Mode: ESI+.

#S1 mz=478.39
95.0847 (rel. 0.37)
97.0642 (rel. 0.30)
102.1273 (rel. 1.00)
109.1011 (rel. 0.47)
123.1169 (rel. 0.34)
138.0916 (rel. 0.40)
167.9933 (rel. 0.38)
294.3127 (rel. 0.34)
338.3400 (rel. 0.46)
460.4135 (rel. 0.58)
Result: Fragments with one fitting formula: 138.0916 C8H12NO+, 123.1169 C9H15+, 109.1011 C8H13+, 102.1273 C6H16N+, 95.0847 C7H11+. RT 2434 s.

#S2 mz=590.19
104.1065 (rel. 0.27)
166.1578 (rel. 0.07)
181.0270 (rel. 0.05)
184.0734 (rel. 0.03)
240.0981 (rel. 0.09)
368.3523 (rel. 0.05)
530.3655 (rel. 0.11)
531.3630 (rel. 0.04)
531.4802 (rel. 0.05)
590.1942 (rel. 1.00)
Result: Fragments with one fitting formula: 166.1578 C11H20N+, 104.1065 C5H14NO+. Often a marker: 104.1065 (choline); isomers are possible. RT 2439 s.

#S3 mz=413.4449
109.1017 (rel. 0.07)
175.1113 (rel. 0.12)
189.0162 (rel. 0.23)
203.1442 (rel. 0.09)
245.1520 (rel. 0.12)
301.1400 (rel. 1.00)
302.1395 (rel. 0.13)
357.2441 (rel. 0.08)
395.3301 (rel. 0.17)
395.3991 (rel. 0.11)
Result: No annotation. RT 2446 s.

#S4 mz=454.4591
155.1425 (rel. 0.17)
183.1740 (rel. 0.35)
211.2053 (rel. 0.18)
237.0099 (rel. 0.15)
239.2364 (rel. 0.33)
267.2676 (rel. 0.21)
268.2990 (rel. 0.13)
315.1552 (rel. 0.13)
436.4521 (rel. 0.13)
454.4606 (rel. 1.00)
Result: Fragments with one fitting formula: 155.1425 C10H19O+. RT 2450 s.

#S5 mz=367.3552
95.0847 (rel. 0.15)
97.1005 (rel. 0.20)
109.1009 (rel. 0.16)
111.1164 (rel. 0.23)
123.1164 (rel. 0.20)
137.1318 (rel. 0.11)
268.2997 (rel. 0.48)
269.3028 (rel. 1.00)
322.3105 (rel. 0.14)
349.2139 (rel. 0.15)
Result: Fragments with one fitting formula: 137.1318 C10H17+, 123.1164 C9H15+, 111.1164 C8H15+, 109.1009 C8H13+, 97.1005 C7H13+, 95.0847 C7H11+. RT 2456 s.

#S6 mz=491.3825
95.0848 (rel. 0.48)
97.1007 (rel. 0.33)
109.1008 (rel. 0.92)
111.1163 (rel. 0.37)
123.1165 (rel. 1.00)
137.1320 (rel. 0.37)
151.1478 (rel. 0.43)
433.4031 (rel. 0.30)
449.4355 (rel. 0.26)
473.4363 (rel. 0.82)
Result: Fragments with one fitting formula: 151.1478 C11H19+, 137.1320 C10H17+, 123.1165 C9H15+, 111.1163 C8H15+, 109.1008 C8H13+, 97.1007 C7H13+, 95.0848 C7H11+. RT 2466 s.

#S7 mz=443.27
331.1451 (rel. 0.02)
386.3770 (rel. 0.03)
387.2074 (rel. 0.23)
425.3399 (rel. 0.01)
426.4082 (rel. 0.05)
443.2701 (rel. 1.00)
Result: Unknown. RT 2470 s.

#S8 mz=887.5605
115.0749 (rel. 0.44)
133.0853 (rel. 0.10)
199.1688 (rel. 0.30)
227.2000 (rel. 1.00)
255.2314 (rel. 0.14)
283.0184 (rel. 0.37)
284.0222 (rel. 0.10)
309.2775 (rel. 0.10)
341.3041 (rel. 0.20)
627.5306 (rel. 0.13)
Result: Fragments with one fitting formula: 115.0749 C6H11O2+. RT 2472 s.

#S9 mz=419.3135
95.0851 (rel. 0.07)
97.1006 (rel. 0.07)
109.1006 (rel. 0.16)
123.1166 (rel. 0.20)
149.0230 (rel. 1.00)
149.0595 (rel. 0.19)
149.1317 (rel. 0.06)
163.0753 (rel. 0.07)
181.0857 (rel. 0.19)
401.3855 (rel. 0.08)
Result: Fragments with one fitting formula: 149.1317 C11H17+, 123.1166 C9H15+, 109.1006 C8H13+, 97.1006 C7H13+, 95.0851 C7H11+. RT 2484 s.

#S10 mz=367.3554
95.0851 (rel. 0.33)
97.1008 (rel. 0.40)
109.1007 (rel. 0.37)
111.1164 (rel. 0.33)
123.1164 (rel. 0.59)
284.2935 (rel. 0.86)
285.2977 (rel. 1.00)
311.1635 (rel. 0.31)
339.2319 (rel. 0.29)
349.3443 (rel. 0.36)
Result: Fragments with one fitting formula: 123.1164 C9H15+, 111.1164 C8H15+, 109.1007 C8H13+, 97.1008 C7H13+, 95.0851 C7H11+. RT 2518 s.

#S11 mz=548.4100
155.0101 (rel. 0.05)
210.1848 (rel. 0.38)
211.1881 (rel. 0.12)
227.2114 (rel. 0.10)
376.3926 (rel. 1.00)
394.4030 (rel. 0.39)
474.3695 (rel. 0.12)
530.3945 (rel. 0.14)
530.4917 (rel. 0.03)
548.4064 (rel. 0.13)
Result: No annotation. RT 2520 s.

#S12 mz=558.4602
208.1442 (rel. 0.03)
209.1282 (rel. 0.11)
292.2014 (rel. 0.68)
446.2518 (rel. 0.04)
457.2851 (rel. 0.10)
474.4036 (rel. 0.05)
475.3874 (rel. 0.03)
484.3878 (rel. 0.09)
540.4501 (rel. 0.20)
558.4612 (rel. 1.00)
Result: Not annotated. RT 2551 s.

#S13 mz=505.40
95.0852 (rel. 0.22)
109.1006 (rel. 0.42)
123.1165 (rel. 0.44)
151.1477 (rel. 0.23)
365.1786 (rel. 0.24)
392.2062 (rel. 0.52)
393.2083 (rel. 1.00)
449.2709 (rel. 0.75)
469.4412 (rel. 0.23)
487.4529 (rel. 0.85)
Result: Fragments with one fitting formula: 151.1477 C11H19+, 123.1165 C9H15+, 109.1006 C8H13+, 95.0852 C7H11+. RT 2581 s.

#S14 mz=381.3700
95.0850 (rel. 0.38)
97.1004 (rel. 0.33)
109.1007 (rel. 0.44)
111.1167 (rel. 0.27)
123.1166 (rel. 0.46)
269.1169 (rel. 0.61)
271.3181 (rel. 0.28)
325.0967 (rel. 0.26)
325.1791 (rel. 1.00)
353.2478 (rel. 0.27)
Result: Fragments with one fitting formula: 123.1166 C9H15+, 111.1167 C8H15+, 109.1007 C8H13+, 97.1004 C7H13+, 95.0850 C7H11+. RT 2592 s.

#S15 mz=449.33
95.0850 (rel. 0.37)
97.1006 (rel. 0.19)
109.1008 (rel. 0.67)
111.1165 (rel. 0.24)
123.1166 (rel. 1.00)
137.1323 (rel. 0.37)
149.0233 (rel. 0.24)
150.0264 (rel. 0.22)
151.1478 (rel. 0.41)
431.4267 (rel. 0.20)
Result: Fragments with one fitting formula: 151.1478 C11H19+, 137.1323 C10H17+, 123.1166 C9H15+, 111.1165 C8H15+, 109.1008 C8H13+, 97.1006 C7H13+, 95.0850 C7H11+. RT 2600 s.

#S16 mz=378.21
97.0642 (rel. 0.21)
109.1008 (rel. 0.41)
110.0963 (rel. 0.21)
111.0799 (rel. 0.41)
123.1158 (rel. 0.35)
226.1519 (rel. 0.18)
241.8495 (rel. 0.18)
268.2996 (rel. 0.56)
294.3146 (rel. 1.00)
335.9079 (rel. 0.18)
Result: Fragments with one fitting formula: 123.1158 C9H15+, 111.0799 C7H11O+, 110.0963 C7H12N+, 109.1008 C8H13+. RT 2606 s.

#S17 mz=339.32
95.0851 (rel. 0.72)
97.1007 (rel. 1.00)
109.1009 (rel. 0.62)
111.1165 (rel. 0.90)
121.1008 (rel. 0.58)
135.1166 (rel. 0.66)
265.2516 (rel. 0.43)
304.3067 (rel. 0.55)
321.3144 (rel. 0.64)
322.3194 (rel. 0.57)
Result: Fragments with one fitting formula: 135.1166 C10H15+, 121.1008 C9H13+, 111.1165 C8H15+, 109.1009 C8H13+, 97.1007 C7H13+, 95.0851 C7H11+. RT 2610 s.

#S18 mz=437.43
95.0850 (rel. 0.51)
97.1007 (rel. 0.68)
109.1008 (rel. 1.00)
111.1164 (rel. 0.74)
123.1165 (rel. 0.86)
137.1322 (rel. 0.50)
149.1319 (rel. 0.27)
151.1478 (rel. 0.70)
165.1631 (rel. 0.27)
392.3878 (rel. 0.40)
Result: Fragments with one fitting formula: 165.1631 C12H21+, 151.1478 C11H19+, 149.1319 C11H17+, 137.1322 C10H17+, 123.1165 C9H15+, 111.1164 C8H15+, 109.1008 C8H13+, 97.1007 C7H13+, 95.0850 C7H11+. RT 2638 s.

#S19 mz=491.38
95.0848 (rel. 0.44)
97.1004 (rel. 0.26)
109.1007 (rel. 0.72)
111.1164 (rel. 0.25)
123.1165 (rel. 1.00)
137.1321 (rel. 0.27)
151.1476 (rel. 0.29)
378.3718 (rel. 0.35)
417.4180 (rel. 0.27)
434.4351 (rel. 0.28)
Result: Fragments with one fitting formula: 151.1476 C11H19+, 137.1321 C10H17+, 123.1165 C9H15+, 111.1164 C8H15+, 109.1007 C8H13+, 97.1004 C7H13+, 95.0848 C7H11+. RT 2652 s.

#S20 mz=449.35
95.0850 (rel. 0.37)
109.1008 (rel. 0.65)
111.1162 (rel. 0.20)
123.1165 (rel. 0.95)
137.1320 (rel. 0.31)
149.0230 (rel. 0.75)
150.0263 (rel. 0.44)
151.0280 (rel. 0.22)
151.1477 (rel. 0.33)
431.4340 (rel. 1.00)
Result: Fragments with one fitting formula: 151.1477 C11H19+, 137.1320 C10H17+, 123.1165 C9H15+, 111.1162 C8H15+, 109.1008 C8H13+, 95.0850 C7H11+. RT 2656 s.

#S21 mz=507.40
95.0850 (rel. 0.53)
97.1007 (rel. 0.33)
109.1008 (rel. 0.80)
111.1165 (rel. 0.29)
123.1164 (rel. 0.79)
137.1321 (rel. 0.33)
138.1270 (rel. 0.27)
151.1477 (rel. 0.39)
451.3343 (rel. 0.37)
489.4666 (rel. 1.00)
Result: Fragments with one fitting formula: 151.1477 C11H19+, 138.1270 C9H16N+, 137.1321 C10H17+, 123.1164 C9H15+, 111.1165 C8H15+, 109.1008 C8H13+, 97.1007 C7H13+, 95.0850 C7H11+. RT 2660 s.

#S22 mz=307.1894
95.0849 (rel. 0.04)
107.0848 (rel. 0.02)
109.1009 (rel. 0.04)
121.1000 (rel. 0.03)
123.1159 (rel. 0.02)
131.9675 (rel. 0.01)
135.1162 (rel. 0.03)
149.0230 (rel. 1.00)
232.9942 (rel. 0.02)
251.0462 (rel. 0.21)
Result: Unassigned. RT 2681 s.

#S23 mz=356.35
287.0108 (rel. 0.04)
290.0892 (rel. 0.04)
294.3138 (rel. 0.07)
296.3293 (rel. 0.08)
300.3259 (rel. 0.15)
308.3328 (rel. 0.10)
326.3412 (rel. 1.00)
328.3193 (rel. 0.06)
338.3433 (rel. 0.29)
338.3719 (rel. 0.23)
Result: No confident match or formula. RT 2688 s.

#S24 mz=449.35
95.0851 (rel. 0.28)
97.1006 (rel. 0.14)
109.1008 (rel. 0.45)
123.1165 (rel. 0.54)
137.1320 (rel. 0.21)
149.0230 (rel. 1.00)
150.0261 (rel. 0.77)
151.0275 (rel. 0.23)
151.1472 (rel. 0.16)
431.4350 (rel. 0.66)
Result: Fragments with one fitting formula: 151.1472 C11H19+, 137.1320 C10H17+, 123.1165 C9H15+, 109.1008 C8H13+, 97.1006 C7H13+, 95.0851 C7H11+. RT 2719 s.

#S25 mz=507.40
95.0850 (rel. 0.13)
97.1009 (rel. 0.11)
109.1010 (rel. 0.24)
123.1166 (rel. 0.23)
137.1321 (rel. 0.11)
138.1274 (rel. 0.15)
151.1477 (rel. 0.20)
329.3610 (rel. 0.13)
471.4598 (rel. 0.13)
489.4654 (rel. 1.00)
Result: Fragments with one fitting formula: 151.1477 C11H19+, 138.1274 C9H16N+, 137.1321 C10H17+, 123.1166 C9H15+, 109.1010 C8H13+, 97.1009 C7H13+, 95.0850 C7H11+. RT 2722 s.

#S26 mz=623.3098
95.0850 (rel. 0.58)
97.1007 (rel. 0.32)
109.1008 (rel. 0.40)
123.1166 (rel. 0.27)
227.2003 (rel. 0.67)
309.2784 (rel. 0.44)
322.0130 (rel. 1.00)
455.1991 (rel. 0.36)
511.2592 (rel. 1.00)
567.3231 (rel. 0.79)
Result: Fragments with one fitting formula: 123.1166 C9H15+, 109.1008 C8H13+, 97.1007 C7H13+, 95.0850 C7H11+. RT 2730 s.

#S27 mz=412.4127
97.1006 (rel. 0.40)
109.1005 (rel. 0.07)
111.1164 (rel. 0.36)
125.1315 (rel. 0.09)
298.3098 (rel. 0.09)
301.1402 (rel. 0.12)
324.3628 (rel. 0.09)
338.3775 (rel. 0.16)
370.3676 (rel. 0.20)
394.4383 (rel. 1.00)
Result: Fragments with one fitting formula: 125.1315 C9H17+, 111.1164 C8H15+, 109.1005 C8H13+, 97.1006 C7H13+. RT 2739 s.

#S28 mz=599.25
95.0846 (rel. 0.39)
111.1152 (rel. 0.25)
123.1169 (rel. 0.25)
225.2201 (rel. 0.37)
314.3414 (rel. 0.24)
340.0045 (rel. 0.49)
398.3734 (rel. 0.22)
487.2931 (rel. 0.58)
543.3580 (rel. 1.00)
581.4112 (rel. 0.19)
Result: Fragments with one fitting formula: 123.1169 C9H15+, 95.0846 C7H11+. RT 2741 s.

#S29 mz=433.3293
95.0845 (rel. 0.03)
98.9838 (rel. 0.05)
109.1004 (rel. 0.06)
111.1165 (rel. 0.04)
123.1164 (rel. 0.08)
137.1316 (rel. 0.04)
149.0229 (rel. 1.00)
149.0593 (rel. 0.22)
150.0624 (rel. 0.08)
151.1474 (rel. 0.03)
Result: Fragments with one fitting formula: 123.1164 C9H15+, 109.1004 C8H13+. RT 2744 s.

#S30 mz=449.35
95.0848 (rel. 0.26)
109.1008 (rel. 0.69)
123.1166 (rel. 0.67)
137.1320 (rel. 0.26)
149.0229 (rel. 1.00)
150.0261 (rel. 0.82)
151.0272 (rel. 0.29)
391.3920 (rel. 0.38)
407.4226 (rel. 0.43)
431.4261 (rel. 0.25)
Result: Fragments with one fitting formula: 137.1320 C10H17+, 123.1166 C9H15+, 109.1008 C8H13+, 95.0848 C7H11+. RT 2781 s.

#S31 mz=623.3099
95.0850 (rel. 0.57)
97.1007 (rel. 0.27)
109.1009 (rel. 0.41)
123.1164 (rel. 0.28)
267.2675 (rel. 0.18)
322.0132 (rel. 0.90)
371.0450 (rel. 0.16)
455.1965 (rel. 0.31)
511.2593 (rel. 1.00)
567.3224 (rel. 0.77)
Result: Fragments with one fitting formula: 123.1164 C9H15+, 109.1009 C8H13+, 97.1007 C7H13+, 95.0850 C7H11+. RT 2793 s.

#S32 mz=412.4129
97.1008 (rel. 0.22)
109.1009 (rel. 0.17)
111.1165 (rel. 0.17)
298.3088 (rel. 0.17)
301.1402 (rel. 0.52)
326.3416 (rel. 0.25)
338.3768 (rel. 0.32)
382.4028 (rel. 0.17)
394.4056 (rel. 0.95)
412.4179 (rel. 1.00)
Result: Fragments with one fitting formula: 111.1165 C8H15+, 109.1009 C8H13+, 97.1008 C7H13+. RT 2800 s.

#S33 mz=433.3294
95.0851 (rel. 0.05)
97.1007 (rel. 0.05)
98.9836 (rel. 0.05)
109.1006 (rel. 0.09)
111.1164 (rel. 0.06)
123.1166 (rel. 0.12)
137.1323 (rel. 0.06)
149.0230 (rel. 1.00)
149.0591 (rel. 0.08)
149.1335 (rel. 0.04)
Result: Fragments with one fitting formula: 137.1323 C10H17+, 123.1166 C9H15+, 111.1164 C8H15+, 109.1006 C8H13+, 95.0851 C7H11+. RT 2806 s.

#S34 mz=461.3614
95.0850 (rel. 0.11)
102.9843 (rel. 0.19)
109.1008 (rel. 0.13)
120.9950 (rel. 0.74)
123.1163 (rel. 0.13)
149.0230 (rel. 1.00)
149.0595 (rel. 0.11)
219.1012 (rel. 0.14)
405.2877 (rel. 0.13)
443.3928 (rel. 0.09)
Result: Fragments with one fitting formula: 123.1163 C9H15+, 109.1008 C8H13+, 95.0850 C7H11+. RT 2807 s.

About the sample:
Organism or sample type: Homo sapiens
Instrument: LTQ Orbitrap Velos
Study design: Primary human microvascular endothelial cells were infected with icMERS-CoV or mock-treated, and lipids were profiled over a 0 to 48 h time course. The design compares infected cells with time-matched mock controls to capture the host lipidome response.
Run details: method: lipidomics, positive mode, HSS T3 column, LTQ Orbitrap Velos; material: primary human microvascular endothelial cells; treatment: mock infection; extract: MPLEx chloroform phase (lipids); time: 48 h
Data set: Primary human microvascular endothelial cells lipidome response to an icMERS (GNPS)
